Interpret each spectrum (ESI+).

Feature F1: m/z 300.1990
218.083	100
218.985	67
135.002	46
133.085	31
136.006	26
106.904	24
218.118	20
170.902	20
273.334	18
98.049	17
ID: Ion formula C12H30NO7+; adduct and structure open. A better scan would help confirm this. Observed at 186 s.

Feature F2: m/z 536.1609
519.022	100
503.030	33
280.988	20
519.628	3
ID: Reads as siloxane background ion. A better scan would help confirm this. Observed at 206 s.

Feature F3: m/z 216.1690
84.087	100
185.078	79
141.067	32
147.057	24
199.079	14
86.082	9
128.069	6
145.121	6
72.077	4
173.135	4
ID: Ion formula C10H22N3O2+; adduct and structure open. A better scan would help confirm this. Much of the strong signal is not assigned to this ion. Observed at 216 s.

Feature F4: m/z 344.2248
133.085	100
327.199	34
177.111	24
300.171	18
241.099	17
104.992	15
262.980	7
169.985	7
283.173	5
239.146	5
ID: [M+NH4]+ of C14H30O8, probably heptaethylene glycol, OCCOCCOCCOCCOCCOCCOCCO. Class: Organooxygen compounds. A better scan would help confirm this. Observed at 184 s.
Peaks:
  133.085 = C6H13O3+ from *CCOCCOCCO
  177.111 = C8H17O4+ from *CCOCCOCCOCCO
  283.173 = C12H27O7+ from *OCCOCCOCCOCCOCCOCCO
  327.199 = C14H31O8+ (loss of NH3)
Candidates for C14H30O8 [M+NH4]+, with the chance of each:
  heptaethylene glycol, OCCOCCOCCOCCOCCOCCOCCO: 0.87
  other: 0.13

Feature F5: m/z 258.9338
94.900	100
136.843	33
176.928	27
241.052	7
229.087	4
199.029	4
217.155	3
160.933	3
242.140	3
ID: Reads as inorganic or metal-containing ion. Observed at 195 s.

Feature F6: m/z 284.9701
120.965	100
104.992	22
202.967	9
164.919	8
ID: Reads as inorganic or metal-containing ion. Observed at 190 s.

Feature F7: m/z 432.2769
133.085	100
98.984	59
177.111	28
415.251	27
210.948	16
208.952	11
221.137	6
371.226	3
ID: [M+NH4]+ of C18H38O10, probably Nonaethylene glycol, OCCOCCOCCOCCOCCOCCOCCOCCOCCO. Class: Organooxygen compounds. Observed at 222 s.
Peaks:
  133.085 = C6H13O3+ from *CCOCCOCCO
  177.111 = C8H17O4+ from *CCOCCOCCOCCO
  221.137 = C10H21O5+ from *CCOCCOCCOCCOCCO
  415.251 = C18H39O10+ (loss of NH3)
Candidates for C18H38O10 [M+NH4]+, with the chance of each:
  Nonaethylene glycol, OCCOCCOCCOCCOCCOCCOCCOCCOCCO: 0.88
  other: 0.12

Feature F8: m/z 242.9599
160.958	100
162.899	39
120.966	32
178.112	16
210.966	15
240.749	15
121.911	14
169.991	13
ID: Reads as inorganic or metal-containing ion. Observed at 194 s.

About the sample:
Source: Mus musculus
Material: lung
Method: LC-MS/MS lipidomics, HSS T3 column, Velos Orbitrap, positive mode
Strain: C57BL/6J
Data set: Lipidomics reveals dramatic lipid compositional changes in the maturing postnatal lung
Tags: lipidomics, metabolomics, lung, development, proteomics
